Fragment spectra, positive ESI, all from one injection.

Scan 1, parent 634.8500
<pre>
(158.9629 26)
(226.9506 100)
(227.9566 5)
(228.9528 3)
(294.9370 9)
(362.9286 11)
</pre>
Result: Reads as inorganic or metal-containing ion. (p = 0.80). RT = 726 s

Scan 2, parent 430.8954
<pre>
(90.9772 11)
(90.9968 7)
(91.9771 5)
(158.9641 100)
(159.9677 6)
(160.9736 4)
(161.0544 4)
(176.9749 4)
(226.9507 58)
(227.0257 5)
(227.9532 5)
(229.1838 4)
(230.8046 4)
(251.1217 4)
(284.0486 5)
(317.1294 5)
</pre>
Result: Reads as inorganic or metal-containing ion. (p = 0.80). RT = 734 s

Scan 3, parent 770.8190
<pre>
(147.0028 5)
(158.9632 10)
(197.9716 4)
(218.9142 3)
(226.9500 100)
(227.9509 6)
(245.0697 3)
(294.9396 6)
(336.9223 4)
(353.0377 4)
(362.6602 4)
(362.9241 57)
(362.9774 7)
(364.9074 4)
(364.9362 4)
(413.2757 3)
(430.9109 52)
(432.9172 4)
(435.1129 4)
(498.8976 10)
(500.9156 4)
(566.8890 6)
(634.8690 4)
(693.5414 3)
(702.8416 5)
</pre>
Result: Reads as salt cluster ion (C9H11O22PNa10K+). (p = 0.65). RT = 741 s

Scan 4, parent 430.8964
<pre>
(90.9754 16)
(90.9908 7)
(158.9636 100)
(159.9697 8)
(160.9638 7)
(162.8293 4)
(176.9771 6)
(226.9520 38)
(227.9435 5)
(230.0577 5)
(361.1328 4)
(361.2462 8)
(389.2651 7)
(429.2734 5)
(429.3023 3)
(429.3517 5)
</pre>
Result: Reads as inorganic or metal-containing ion. (p = 0.80). RT = 763 s

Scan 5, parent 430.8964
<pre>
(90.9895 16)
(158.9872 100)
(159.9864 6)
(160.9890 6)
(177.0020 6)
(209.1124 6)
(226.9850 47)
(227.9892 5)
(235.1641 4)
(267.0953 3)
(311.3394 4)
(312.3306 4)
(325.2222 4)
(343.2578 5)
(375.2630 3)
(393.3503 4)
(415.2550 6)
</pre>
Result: Reads as inorganic or metal-containing ion. A better scan would help confirm this. (p = 0.52). RT = 766 s

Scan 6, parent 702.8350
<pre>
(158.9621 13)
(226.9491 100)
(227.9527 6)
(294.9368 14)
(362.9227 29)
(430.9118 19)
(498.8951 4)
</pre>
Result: Reads as salt cluster ion (C7H9N2O21Na9K+). (p = 0.57). RT = 789 s

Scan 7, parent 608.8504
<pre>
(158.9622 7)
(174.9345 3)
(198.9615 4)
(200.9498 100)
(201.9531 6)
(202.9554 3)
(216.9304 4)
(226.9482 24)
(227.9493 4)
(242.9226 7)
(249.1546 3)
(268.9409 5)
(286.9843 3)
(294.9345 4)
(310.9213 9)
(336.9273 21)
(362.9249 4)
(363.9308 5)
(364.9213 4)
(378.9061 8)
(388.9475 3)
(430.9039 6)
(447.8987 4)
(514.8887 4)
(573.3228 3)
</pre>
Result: Reads as inorganic or metal-containing ion. A better scan would help confirm this. (p = 0.75). RT = 789 s

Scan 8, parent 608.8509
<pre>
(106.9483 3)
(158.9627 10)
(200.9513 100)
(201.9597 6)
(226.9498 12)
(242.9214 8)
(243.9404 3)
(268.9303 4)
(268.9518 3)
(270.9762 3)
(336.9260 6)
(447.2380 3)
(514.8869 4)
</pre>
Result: Reads as inorganic or metal-containing ion. A better scan would help confirm this. (p = 0.75). RT = 791 s

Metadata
Sample origin: Acropora yongei
Instrument: maXis
Study design: Acropora yongei corals were examined for changes in platelet-activating factor (PAF) and related lipids under tissue growth, shading versus higher UV light, and competitive interactions.
Extract: 70% methanol
Method: C18 UPLC, positive ESI, maXis Q-TOF
Material: coral tissue extract
Dataset: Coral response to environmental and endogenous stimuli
Tags: coral, bleaching, growth, ontogeny
